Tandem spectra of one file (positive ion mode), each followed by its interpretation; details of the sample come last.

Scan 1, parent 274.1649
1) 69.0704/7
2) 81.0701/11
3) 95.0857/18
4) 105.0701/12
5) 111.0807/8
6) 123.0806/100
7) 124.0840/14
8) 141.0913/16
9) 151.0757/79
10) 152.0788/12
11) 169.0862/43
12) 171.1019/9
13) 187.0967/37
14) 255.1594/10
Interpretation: Ion C13H24NO5+, likely [M+NH4]+ of C13H20O5; structure open. This scan alone may not settle the call. RT 2.9 min.
Fragment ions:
- 69.0704 C5H9+
- 81.0701 C6H9+ loss of C7H15NO5
- 95.0857 C7H11+ loss of C6H13NO5
- 105.0701 C8H9+ loss of C5H15NO5
- 111.0807 C7H11O+ loss of C6H13NO4
- 123.0806 C8H11O+ loss of C5H13NO4
- 141.0913 C8H13O2+ loss of C5H11NO3
- 169.0862 C9H13O3+ loss of C4H11NO2
- 171.1019 C9H15O3+ loss of C4H9NO2
- 187.0967 C9H15O4+ loss of C4H9NO
Ranked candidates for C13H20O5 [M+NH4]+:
- CC1CC(C)(C2OC(=O)C(C)C(O)C2C)OC1=O 26%
- CC(=O)C1(C)CC2(O)CC(C)(C(C)=O)OC2(C)O1 6%
- other 68%

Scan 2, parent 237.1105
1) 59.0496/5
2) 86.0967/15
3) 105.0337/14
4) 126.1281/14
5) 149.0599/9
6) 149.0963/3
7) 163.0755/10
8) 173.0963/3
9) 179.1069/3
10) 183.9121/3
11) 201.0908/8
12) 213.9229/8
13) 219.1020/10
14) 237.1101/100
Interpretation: Small ions: 149.0963 C10H13O+, 86.0967 C5H12N+, 59.0496 C3H7O+. Often a marker: 86.0967 (leucine or isoleucine immonium); isomers are possible. Formula: undetermined. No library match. RT 2.9 min.

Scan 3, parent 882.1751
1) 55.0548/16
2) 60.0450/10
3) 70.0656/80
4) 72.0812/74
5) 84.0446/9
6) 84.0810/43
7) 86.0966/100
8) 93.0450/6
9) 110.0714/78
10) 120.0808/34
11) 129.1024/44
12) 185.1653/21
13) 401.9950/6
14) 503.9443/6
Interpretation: Small ions: 129.1024 C6H13N2O+, 120.0808 C8H10N+, 110.0714 C5H8N3+, 93.0450 C5H5N2+, 86.0966 C5H12N+, 84.0810 C5H10N+, 84.0446 C4H6NO+, 72.0812 C4H10N+, 70.0656 C4H8N+. Often a marker: 120.0808 (phenylalanine immonium), 110.0714 (histidine immonium), 86.0966 (leucine or isoleucine immonium); isomers are possible. Formula: undetermined. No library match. RT 3.6 min.

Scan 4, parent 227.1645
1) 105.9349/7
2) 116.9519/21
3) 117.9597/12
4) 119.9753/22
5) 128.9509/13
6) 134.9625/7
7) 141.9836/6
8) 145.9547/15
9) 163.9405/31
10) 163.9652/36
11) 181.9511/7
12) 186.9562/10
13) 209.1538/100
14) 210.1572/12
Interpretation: The ion is C13H23O3+. This scan alone may not settle the call. Some main peaks are unassigned, so the spectrum may be mixed. RT 3.6 min.

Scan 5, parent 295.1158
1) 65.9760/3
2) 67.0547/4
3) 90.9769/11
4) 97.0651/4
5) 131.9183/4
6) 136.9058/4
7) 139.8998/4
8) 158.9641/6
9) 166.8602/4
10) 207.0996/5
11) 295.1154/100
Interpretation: The ion is C13H20NaO6+. This scan alone may not settle the call. RT 2.3 min.

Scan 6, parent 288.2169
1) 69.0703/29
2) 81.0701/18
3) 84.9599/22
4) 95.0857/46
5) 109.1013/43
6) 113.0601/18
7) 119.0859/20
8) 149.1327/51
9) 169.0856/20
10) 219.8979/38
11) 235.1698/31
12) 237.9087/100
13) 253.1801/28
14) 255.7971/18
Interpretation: Losses from the precursor: H2O + NH3 to 253.1801. Small ions: 113.0601 C6H9O2+, 109.1013 C8H13+, 95.0857 C7H11+, 81.0701 C6H9+, 69.0703 C5H9+. Formula: undetermined. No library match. RT 3.9 min.

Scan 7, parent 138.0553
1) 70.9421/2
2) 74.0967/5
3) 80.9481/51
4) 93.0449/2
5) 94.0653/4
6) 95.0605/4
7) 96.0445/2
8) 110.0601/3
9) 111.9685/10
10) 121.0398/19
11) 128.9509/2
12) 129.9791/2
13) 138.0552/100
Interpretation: Ion formula probably C7H8NO2+. RT 0.3 min.

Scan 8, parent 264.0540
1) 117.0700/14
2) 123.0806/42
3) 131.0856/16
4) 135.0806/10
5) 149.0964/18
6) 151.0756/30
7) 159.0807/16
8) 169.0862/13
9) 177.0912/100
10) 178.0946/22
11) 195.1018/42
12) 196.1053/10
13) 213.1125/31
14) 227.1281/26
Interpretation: Ion formula probably C9H14NO6S+. This ion alone may not settle the call. Some main peaks are unassigned, so the spectrum may be mixed. RT 2.3 min.

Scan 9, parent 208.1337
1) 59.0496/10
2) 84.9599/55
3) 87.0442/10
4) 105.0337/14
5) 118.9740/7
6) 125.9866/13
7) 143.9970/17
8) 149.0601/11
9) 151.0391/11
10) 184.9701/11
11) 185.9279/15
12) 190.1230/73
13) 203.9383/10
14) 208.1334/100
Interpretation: Ion formula probably C12H18NO2+. RT 2.1 min.

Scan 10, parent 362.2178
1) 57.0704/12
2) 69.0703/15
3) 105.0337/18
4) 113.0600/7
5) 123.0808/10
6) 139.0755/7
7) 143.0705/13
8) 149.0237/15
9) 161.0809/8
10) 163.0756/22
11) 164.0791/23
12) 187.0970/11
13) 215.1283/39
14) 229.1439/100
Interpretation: Ion formula probably C17H32NO7+. This ion alone may not settle the call. RT 3.5 min.
Fragment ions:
- 57.0704 C4H9+
- 69.0703 C5H9+
- 105.0337 C7H5O+
- 113.0600 C6H9O2+
- 123.0808 C8H11O+
- 139.0755 C8H11O2+
- 143.0705 C7H11O3+
- 149.0237 C8H5O3+
- 161.0809 C7H13O4+
- 163.0756 C10H11O2+ loss of C7H21NO5
- 187.0970 C9H15O4+ loss of C8H17NO3
- 215.1283 C11H19O4+ loss of C6H13NO3
- 229.1439 C12H21O4+ loss of C5H11NO3

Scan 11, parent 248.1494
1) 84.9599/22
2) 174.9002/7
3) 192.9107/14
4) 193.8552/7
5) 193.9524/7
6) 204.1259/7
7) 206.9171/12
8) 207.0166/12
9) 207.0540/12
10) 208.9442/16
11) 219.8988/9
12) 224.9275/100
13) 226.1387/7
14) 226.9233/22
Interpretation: The ion is C11H22NO5+. This scan alone may not settle the call. Some main peaks are unassigned, so the spectrum may be mixed. RT 0.5 min.

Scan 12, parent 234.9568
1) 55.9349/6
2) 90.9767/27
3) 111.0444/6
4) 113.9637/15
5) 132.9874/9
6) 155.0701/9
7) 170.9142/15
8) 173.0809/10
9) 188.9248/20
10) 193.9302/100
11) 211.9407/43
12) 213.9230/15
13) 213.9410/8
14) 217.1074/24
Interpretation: Likely inorganic or metal-containing ion. RT 0.4 min.

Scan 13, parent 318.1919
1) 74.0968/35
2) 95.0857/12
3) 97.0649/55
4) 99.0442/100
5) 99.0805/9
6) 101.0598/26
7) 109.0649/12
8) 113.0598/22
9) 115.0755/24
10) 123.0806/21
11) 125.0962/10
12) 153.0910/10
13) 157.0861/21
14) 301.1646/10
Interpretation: Ion formula probably C15H28NO6+. RT 3.2 min.
Fragment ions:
- 95.0857 C7H11+
- 97.0649 C6H9O+
- 99.0442 C5H7O2+
- 99.0805 C6H11O+
- 101.0598 C5H9O2+
- 109.0649 C7H9O+
- 113.0598 C6H9O2+
- 115.0755 C6H11O2+
- 123.0806 C8H11O+ loss of C7H17NO5
- 125.0962 C8H13O+ loss of C7H15NO5
- 153.0910 C9H13O2+ loss of C6H15NO4
- 157.0861 C8H13O3+ loss of C7H15NO3
- 301.1646 C15H25O6+ loss of NH3

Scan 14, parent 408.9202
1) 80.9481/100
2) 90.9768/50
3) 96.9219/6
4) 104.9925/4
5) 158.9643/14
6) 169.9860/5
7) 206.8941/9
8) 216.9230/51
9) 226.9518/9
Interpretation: Likely inorganic or metal-containing ion. RT 0.2 min.

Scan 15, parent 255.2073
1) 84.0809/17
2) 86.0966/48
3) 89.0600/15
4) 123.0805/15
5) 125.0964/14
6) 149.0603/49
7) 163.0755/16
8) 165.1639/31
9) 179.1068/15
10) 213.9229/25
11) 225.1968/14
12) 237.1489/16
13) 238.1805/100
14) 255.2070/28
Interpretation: Ion formula probably C14H27N2O2+. RT 3.6 min.
Fragment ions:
- 84.0809 C5H10N+ loss of C9H17NO2
- 86.0966 C5H12N+ loss of C9H15NO2
- 123.0805 C8H11O+ loss of C6H16N2O
- 125.0964 C8H13O+ loss of C6H14N2O
- 165.1639 C12H21+ loss of C2H6N2O2
- 225.1968 C13H25N2O+ loss of CH2O
- 238.1805 C14H24NO2+ loss of NH3
- 255.2070 C14H27N2O2+ precursor

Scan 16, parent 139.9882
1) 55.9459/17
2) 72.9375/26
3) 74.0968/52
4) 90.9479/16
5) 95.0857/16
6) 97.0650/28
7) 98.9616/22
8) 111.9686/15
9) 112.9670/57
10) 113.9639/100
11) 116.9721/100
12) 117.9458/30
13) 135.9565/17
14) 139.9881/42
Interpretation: Likely inorganic or metal-containing ion. RT 3.0 min.

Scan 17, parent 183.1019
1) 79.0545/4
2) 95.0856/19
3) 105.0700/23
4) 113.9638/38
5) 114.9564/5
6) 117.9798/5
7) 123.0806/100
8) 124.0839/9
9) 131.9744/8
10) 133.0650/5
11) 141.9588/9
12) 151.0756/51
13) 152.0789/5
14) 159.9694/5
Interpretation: Ion C10H15O3+, likely [M+H]+ of C10H14O3; structure open. RT 2.5 min.
Fragment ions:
- 79.0545 C6H7+ loss of C4H8O3
- 95.0856 C7H11+ loss of C3H4O3
- 105.0700 C8H9+ loss of C2H6O3
- 123.0806 C8H11O+ loss of C2H4O2
- 133.0650 C9H9O+ loss of CH6O2
- 151.0756 C9H11O2+ loss of CH4O

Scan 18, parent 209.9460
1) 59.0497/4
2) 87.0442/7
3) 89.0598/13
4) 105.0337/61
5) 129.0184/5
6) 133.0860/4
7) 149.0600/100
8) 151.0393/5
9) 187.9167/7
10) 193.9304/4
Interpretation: Formula: undetermined. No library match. RT 1.0 min.

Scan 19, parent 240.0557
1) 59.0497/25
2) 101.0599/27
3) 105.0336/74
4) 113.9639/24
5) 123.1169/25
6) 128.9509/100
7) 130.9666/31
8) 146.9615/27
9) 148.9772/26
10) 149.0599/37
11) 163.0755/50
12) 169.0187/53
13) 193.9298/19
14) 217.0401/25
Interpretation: Probably not a sample metabolite as such: iron adduct ion, FeC9H16N2O2+. RT 0.5 min.

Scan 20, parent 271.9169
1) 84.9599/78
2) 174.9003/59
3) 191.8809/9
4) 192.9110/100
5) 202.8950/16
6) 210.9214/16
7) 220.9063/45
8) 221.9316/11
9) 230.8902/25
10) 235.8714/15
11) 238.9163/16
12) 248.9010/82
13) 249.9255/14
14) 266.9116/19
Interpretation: Likely inorganic or metal-containing ion. RT 0.1 min.

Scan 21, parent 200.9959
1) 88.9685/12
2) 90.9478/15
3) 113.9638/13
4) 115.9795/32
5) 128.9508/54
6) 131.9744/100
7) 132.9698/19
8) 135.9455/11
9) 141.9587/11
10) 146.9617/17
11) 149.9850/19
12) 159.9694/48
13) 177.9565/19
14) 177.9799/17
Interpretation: Likely inorganic or metal-containing ion. RT 0.5 min.

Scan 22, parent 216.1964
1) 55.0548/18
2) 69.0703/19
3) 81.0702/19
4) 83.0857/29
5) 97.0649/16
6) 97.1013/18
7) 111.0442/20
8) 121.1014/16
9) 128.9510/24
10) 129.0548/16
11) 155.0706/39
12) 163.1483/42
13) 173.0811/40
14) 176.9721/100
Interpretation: Ion C12H26NO2+, likely [M+NH4]+ of C12H22O2; structure open. RT 3.4 min.

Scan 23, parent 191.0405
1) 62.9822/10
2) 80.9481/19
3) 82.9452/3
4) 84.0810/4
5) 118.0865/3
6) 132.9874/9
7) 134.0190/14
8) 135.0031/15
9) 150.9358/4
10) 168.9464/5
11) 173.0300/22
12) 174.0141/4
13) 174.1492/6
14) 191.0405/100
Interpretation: Losses from the precursor: NH3 to 174.0141, H2O to 173.0300. Formula: undetermined. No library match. RT 0.3 min.

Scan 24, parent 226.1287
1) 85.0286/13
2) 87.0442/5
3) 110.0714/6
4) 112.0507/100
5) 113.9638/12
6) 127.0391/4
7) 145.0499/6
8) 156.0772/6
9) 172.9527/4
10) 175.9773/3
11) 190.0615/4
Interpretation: The ion is C8H20NO6+. This scan alone may not settle the call. RT 0.3 min.

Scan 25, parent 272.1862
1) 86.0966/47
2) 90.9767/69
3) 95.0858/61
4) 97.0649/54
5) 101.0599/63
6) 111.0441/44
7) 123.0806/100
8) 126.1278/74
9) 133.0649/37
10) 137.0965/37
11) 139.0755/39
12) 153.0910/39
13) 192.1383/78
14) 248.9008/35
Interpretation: Ion formula probably C14H26NO4+. RT 3.2 min.
Fragment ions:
- 86.0966 C5H12N+ loss of C9H14O4
- 95.0858 C7H11+ loss of C7H15NO4
- 97.0649 C6H9O+ loss of C8H17NO3
- 101.0599 C5H9O2+ loss of C9H17NO2
- 111.0441 C6H7O2+ loss of C8H19NO2
- 123.0806 C8H11O+ loss of C6H15NO3
- 126.1278 C8H16N+ loss of C6H10O4
- 133.0649 C9H9O+ loss of C5H17NO3
- 137.0965 C9H13O+ loss of C5H13NO3
- 139.0755 C8H11O2+ loss of C6H15NO2
- 153.0910 C9H13O2+ loss of C5H13NO2
- 192.1383 C12H18NO+ loss of C2H8O3

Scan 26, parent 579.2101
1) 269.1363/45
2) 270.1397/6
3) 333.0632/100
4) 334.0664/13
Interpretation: Tentative formulas, best first: C24H34F3N4O7S+ (score 0.09, explains 100%). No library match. RT 3.2 min.

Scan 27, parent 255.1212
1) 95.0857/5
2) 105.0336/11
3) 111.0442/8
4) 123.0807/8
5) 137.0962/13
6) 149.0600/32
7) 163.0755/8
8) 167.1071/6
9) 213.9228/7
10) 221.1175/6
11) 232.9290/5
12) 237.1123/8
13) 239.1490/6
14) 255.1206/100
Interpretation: Ion formula probably C11H20NaO5+. This ion alone may not settle the call. RT 2.6 min.
Fragment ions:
- 95.0857 C7H11+ loss of C4H9NaO5
- 105.0336 C7H5O+ loss of C4H15NaO4
- 111.0442 C6H7O2+ loss of C5H13NaO3
- 123.0807 C8H11O+ loss of C3H9NaO4
- 137.0962 C9H13O+ loss of C2H7NaO4
- 149.0600 C9H9O2+ loss of C2H11NaO3
- 163.0755 C10H11O2+ loss of CH9NaO3
- 167.1071 C10H15O2+ loss of CH5NaO3
- 255.1206 C11H20NaO5+ precursor

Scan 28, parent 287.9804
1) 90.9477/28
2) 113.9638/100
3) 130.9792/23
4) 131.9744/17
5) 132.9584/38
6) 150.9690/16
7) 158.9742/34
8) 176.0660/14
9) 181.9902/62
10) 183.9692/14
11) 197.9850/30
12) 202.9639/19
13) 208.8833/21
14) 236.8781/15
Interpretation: Likely inorganic or metal-containing ion. RT 0.4 min.

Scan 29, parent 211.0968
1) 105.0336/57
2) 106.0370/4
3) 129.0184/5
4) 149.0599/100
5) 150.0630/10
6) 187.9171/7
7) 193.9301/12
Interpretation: Likely 2-(2-Hydroxyethoxy)ethyl benzoate, O=C(OCCOCCO)c1ccccc1 (C11H14O4, [M+H]+). This scan alone may not settle the call. RT 0.9 min.
Fragment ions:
- 105.0336 C7H5O+ benzoyl
- 129.0184 C5H5O4+ loss of C6H10
- 149.0599 C9H9O2+ loss of C2H6O2
Ranked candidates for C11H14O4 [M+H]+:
- 2-(2-Hydroxyethoxy)ethyl benzoate, O=C(OCCOCCO)c1ccccc1 71%
- other 29%

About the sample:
Organism: Mus musculus
Mass spectrometer: Q Exactive
Method: C18 positive mode DDA Q Exactive
Material: serum
Dataset: Maternal Infant Mouse Antibiotics
Repository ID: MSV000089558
